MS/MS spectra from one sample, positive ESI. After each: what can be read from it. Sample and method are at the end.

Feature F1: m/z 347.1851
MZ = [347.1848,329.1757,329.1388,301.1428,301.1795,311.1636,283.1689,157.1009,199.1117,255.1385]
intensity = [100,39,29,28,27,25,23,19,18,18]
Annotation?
Low-mass fragments fit 157.1009 C12H13+. It comes off at 6.7 min.

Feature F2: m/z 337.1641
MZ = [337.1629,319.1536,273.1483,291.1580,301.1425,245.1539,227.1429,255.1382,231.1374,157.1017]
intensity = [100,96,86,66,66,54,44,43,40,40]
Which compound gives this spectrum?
Low-mass fragments fit 157.1017 C12H13+. It comes off at 6.8 min.

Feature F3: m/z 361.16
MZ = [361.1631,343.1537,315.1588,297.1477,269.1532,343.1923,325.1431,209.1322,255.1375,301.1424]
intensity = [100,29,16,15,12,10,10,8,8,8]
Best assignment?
Unknown. It comes off at 6.8 min.

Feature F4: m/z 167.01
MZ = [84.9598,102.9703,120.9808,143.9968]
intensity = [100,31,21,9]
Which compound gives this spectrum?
Likely calcium adduct ion: CaC3H8N2O2Na+. It comes off at 6.8 min.

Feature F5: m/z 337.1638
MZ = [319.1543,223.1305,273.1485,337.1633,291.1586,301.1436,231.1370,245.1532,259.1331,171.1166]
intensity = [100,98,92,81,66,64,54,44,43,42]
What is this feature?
Low-mass fragments fit 171.1166 C13H15+. It comes off at 6.9 min.

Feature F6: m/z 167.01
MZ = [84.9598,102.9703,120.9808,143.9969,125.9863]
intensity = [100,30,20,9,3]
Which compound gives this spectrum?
Likely calcium adduct ion: CaC3H8N2O2Na+. It comes off at 6.9 min.

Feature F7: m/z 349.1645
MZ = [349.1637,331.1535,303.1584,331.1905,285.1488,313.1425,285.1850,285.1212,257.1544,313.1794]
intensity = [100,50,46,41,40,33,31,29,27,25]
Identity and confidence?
Not annotated. It comes off at 7.0 min.

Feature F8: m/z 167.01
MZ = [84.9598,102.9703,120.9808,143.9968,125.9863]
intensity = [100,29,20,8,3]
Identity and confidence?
Likely calcium adduct ion: CaC3H8N2O2Na+. It comes off at 7.0 min.

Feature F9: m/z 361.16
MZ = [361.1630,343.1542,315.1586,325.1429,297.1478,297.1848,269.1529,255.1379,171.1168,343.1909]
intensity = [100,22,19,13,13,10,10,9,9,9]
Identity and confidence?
Likely calcium adduct ion: CaC15H31NO4S+. It comes off at 7.0 min.

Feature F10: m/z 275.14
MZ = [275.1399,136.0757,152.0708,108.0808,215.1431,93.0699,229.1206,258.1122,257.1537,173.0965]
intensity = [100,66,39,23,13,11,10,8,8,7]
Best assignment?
Low-mass fragments fit 152.0708 C8H10NO2+, 136.0757 C8H10NO+, 108.0808 C7H10N+, 93.0699 C7H9+. It comes off at 7.1 min.

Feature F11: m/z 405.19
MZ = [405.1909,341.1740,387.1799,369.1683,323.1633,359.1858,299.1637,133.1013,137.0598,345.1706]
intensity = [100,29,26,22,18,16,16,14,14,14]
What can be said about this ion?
Low-mass fragments fit 137.0598 C8H9O2+, 133.1013 C10H13+. It comes off at 7.1 min.

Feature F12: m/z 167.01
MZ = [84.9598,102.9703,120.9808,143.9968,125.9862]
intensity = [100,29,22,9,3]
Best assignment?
Likely calcium adduct ion: CaC3H8N2O2Na+. It comes off at 7.1 min.

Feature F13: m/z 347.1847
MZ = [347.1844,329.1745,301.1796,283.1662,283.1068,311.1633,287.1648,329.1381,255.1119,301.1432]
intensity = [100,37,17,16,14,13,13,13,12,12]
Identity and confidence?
No annotation. It comes off at 7.1 min.

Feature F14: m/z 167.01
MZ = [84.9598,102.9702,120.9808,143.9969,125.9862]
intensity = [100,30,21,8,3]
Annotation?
Likely calcium adduct ion: CaC3H8N2O2Na+. It comes off at 7.2 min.

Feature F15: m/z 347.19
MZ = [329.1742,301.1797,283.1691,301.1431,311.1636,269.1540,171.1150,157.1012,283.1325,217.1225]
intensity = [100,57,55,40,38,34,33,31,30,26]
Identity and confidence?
Low-mass fragments fit 157.1012 C12H13+. It comes off at 7.2 min.

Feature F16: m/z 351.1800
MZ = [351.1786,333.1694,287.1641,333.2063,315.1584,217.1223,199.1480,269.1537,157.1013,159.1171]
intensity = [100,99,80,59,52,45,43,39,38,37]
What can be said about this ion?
Low-mass fragments fit 159.1171 C12H15+, 157.1013 C12H13+. It comes off at 7.2 min.

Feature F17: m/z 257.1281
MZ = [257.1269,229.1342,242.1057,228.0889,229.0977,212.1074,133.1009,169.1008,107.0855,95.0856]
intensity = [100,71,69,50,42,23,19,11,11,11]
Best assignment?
Low-mass fragments fit 169.1008 C13H13+, 133.1009 C10H13+, 107.0855 C8H11+, 95.0856 C7H11+. It comes off at 7.3 min.

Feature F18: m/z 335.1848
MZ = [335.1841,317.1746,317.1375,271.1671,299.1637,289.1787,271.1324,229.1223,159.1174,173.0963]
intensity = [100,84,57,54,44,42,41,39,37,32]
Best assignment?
No annotation. It comes off at 7.3 min.

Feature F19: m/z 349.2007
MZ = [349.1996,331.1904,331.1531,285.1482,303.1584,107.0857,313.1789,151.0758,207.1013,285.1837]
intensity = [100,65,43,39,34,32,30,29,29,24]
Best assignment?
Low-mass fragments fit 151.0758 C9H11O2+, 107.0857 C8H11+. It comes off at 7.4 min.

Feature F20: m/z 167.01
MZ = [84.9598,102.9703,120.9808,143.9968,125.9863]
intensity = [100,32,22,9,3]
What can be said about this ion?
Likely calcium adduct ion: CaC3H8N2O2Na+. It comes off at 7.4 min.

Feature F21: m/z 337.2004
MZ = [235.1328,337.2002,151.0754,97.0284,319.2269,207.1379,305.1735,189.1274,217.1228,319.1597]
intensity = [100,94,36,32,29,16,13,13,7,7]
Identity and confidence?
Low-mass fragments fit 151.0754 C9H11O2+, 97.0284 C5H5O2+. It comes off at 7.4 min.

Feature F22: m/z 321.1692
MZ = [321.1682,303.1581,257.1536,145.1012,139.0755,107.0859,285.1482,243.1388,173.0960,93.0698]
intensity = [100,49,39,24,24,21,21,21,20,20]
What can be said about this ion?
Low-mass fragments fit 139.0755 C8H11O2+, 107.0859 C8H11+, 93.0698 C7H9+. It comes off at 7.4 min.

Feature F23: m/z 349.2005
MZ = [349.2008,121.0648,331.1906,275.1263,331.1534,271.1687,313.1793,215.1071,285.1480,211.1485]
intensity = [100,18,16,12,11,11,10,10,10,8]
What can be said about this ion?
Low-mass fragments fit 121.0648 C8H9O+. It comes off at 7.4 min.

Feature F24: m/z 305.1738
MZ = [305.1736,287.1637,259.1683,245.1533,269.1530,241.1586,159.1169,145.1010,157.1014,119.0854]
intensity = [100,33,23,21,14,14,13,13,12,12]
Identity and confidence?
Low-mass fragments fit 159.1169 C12H15+, 157.1014 C12H13+, 119.0854 C9H11+. It comes off at 7.5 min.

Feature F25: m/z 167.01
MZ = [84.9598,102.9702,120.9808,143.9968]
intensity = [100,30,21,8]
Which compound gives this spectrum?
Likely calcium adduct ion: CaC3H8N2O2Na+. It comes off at 7.5 min.

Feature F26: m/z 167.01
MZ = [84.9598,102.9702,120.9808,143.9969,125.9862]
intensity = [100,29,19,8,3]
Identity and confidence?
Likely calcium adduct ion: CaC3H8N2O2Na+. It comes off at 7.6 min.

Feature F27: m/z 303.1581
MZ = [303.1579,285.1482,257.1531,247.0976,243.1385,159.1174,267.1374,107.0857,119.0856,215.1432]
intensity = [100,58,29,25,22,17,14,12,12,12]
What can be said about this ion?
Low-mass fragments fit 159.1174 C12H15+, 119.0856 C9H11+, 107.0857 C8H11+. It comes off at 7.6 min.

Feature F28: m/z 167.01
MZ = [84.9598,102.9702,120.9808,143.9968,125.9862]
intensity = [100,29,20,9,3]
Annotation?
Likely calcium adduct ion: CaC3H8N2O2Na+. It comes off at 7.6 min.

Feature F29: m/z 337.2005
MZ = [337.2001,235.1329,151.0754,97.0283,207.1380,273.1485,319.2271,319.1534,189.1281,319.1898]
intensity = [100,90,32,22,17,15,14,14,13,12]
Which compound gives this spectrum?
Low-mass fragments fit 151.0754 C9H11O2+, 97.0283 C5H5O2+. It comes off at 7.7 min.

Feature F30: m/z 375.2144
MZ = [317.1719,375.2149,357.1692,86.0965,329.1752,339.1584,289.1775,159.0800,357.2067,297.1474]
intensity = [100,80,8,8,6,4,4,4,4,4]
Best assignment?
Low-mass fragments fit 86.0965 C5H12N+. It comes off at 7.7 min.

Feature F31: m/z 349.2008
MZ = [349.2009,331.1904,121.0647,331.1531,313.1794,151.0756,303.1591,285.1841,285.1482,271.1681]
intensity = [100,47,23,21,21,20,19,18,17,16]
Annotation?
Low-mass fragments fit 151.0756 C9H11O2+, 121.0647 C8H9O+. It comes off at 7.7 min.

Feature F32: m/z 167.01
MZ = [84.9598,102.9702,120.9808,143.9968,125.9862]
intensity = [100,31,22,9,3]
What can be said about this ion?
Likely calcium adduct ion: CaC3H8N2O2Na+. It comes off at 7.8 min.

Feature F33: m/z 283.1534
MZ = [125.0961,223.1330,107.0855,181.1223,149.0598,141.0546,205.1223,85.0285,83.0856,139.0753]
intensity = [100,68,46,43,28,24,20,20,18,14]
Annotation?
Low-mass fragments fit 141.0546 C7H9O3+, 125.0961 C8H13O+, 107.0855 C8H11+, 85.0285 C4H5O2+, 83.0856 C6H11+. It comes off at 7.9 min.

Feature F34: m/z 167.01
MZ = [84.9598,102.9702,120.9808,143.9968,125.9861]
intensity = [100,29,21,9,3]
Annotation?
Likely calcium adduct ion: CaC3H8N2O2Na+. It comes off at 7.9 min.

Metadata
Source given for the study: environmental samples
Acquired on: Q Exactive
Study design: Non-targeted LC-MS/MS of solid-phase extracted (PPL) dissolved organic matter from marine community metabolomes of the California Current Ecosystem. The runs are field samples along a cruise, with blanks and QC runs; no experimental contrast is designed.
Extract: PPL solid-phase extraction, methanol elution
Latitude and longitude as deposited: 34.85 N, 121.60 W
Method: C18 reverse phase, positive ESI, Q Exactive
Material: seawater dissolved organic matter
Study: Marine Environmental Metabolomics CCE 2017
